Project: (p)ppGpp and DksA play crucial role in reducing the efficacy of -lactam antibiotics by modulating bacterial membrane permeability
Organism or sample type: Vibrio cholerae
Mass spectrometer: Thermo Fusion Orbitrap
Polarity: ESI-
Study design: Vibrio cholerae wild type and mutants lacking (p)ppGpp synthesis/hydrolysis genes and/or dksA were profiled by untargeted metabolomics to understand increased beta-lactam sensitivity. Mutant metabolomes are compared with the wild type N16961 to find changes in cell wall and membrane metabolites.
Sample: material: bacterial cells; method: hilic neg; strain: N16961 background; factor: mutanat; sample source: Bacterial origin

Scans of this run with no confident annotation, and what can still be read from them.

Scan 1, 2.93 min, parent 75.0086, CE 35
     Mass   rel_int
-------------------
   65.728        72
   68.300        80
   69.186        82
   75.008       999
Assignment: Composition C2H3O3-; not identified further. A better scan would help confirm this.

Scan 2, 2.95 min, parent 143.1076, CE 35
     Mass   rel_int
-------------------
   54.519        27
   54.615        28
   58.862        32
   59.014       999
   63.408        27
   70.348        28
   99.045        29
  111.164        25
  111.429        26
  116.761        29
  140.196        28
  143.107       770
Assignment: Ion C8H15O2-, likely [M-H]- of C8H16O2; structure open. A better scan would help confirm this.
Ranked candidates for C8H16O2 [M-H]-: Hexyl acetate, CCCCCCOC(C)=O: 22%; something else: 78%
Peak formulas, by exact mass: 143.107 C8H15O2- (precursor); 59.014 C2H3O2- (C6H12 lost)

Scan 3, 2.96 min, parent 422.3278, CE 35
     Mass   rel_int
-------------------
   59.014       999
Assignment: Best ion formula, uncertain: C25H44NO4-. A better scan would help confirm this.
Peak formulas, by exact mass: 59.014 C2H3O2-

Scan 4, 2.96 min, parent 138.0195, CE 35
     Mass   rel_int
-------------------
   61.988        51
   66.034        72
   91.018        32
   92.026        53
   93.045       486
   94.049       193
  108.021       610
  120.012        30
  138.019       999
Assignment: Ion C6H4NO3-, likely [M-H]- of C6H5NO3; structure open.

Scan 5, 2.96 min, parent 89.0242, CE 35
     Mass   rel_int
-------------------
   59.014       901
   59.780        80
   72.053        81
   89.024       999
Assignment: Ion C3H5O3-, likely [M-H]- of C3H6O3; structure open. A better scan would help confirm this.
Ranked candidates for C3H6O3 [M-H]-: 3-hydroxypropionic acid, O=C(O)CCO: 23%; 2-methyloxirane-2,3-diol, CC1(O)OC1O: 10%; Methoxyacetic acid, COCC(=O)O: 9%; something else: 58%
Peak formulas, by exact mass: 89.024 C3H5O3- (precursor); 59.014 C2H3O2- (CH2O lost)

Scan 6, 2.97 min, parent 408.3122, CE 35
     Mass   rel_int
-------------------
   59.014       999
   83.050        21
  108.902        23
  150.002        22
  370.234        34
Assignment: Best ion formula, uncertain: C24H42NO4-. A better scan would help confirm this.
Peak formulas, by exact mass: 59.014 C2H3O2-

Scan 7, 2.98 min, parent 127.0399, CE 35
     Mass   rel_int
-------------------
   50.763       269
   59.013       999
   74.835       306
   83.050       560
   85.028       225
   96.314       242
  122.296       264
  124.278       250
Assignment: Composition C6H7O3-; not identified further.
Peak formulas, by exact mass: 85.028 C4H5O2- (C2H2O lost); 83.050 C5H7O- (CO2 lost); 59.013 C2H3O2- (C4H4O lost)

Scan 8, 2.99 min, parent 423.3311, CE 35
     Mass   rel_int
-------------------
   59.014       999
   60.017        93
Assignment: Best ion formula, uncertain: C25H44NO4-. What was isolated is the M+1 isotope of that ion.
